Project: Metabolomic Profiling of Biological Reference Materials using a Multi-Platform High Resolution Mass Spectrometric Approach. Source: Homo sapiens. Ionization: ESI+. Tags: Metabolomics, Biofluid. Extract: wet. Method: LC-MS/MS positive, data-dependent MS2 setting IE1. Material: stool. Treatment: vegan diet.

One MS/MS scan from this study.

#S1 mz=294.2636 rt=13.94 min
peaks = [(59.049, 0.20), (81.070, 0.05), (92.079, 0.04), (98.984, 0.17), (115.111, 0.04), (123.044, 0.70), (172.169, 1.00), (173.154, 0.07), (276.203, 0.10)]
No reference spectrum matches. No formula scored well. Small ions: 59.049 C3H7O+.
